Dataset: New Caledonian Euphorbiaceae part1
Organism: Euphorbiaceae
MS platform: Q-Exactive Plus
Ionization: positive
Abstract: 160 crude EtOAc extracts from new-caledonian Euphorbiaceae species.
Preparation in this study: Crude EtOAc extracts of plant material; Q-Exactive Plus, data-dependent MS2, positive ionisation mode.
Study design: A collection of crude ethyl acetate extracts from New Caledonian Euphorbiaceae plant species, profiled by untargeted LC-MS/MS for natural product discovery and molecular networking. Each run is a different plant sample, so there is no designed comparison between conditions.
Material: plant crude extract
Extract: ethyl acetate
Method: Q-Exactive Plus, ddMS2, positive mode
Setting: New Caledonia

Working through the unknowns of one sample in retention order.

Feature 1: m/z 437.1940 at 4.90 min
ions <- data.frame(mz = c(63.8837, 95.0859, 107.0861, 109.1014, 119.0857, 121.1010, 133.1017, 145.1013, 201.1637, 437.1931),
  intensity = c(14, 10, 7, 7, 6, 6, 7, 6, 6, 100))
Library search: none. Formula: undetermined. Fragments with one fitting formula: 119.0857 C9H11+, 109.1014 C8H13+, 107.0861 C8H11+, 95.0859 C7H11+.

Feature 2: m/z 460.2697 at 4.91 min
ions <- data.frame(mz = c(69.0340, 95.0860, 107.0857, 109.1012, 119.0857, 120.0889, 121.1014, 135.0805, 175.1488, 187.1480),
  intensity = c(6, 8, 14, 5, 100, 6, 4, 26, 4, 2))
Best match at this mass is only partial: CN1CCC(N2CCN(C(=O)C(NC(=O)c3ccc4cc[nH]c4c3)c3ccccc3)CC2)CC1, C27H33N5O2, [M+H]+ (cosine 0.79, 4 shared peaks). Formula: undetermined. Fragments with one fitting formula: 119.0857 C9H11+, 109.1012 C8H13+, 107.0857 C8H11+, 95.0860 C7H11+, 69.0340 C4H5O+.

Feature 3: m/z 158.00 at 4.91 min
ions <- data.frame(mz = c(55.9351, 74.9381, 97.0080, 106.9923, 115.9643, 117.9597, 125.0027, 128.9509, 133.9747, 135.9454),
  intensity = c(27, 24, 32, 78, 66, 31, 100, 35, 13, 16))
Reads as inorganic or metal-containing ion. This scan alone may not settle the call. (p = 0.78)

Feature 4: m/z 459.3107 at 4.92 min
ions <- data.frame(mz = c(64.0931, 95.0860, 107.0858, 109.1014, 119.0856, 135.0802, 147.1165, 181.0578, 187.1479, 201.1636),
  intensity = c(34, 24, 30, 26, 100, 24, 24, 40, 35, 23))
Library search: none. Formula: undetermined. Fragments with one fitting formula: 119.0856 C9H11+, 109.1014 C8H13+, 107.0858 C8H11+, 95.0860 C7H11+.

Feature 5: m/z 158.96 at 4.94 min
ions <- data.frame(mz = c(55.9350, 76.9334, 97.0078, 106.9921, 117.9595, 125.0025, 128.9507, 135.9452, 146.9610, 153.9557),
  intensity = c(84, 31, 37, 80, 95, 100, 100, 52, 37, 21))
Probably not a sample metabolite as such: calcium adduct ion, CaC4H2NO2Na+. (p = 0.69)

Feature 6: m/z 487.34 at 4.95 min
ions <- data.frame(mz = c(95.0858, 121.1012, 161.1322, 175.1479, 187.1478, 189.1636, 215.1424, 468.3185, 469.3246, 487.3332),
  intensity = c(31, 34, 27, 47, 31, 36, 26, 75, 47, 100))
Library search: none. Formula: undetermined. Fragments with one fitting formula: 95.0858 C7H11+.

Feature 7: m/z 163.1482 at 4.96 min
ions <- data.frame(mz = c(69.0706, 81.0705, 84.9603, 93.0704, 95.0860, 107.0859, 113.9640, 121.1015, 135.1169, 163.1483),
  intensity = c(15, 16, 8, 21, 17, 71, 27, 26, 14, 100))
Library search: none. Formula: undetermined. Fragments with one fitting formula: 107.0859 C8H11+, 95.0860 C7H11+, 93.0704 C7H9+, 81.0705 C6H9+, 69.0706 C5H9+.

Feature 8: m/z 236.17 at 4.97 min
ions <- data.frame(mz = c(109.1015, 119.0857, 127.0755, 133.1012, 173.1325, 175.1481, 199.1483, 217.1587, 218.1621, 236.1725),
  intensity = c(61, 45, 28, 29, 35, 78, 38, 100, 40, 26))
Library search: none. Formula: undetermined.

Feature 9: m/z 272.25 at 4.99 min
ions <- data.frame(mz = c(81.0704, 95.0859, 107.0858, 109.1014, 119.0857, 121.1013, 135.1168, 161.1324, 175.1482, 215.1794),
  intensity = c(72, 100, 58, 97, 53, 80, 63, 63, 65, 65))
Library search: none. Formula: undetermined.

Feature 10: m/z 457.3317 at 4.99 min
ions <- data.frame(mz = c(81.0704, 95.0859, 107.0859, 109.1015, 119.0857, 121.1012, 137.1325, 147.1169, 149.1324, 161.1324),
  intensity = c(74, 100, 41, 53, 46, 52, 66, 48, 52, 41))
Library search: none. Formula: undetermined. Fragments with one fitting formula: 137.1325 C10H17+, 119.0857 C9H11+, 109.1015 C8H13+, 107.0859 C8H11+, 95.0859 C7H11+, 81.0704 C6H9+.

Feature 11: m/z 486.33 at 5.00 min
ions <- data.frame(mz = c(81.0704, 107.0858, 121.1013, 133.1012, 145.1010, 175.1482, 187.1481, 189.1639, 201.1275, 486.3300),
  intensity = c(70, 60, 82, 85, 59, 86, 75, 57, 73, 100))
The ion is C30H45O5+. What was isolated is the M+1 isotope of that ion. (p = 0.94)

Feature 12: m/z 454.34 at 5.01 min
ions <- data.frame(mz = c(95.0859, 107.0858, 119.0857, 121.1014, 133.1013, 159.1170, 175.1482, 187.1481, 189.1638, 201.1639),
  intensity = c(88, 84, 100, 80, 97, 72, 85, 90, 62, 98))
Ion C30H45O3+, likely [M+H-H2O]+ of C30H46O4; structure open. What was isolated is the M+1 isotope of that ion. (p = 0.70)

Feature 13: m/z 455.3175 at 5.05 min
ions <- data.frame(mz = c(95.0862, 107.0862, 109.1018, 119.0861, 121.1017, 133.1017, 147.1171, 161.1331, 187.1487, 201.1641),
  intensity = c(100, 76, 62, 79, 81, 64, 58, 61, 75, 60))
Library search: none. Formula: undetermined. Fragments with one fitting formula: 119.0861 C9H11+, 109.1018 C8H13+, 107.0862 C8H11+, 95.0862 C7H11+.

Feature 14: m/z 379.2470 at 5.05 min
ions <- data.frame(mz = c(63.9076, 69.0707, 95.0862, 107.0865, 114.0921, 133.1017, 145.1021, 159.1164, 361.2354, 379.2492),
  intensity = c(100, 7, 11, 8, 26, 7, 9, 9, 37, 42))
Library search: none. Formula: undetermined. Fragments with one fitting formula: 114.0921 C6H12NO+, 107.0865 C8H11+, 95.0862 C7H11+, 69.0707 C5H9+.

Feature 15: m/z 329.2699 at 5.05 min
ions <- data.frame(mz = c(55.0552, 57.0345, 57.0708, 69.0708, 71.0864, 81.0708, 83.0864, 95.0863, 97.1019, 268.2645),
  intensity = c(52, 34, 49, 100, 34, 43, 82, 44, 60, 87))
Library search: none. Formula: undetermined. Fragments with one fitting formula: 97.1019 C7H13+, 95.0863 C7H11+, 83.0864 C6H11+, 81.0708 C6H9+, 71.0864 C5H11+, 69.0708 C5H9+, 57.0708 C4H9+.
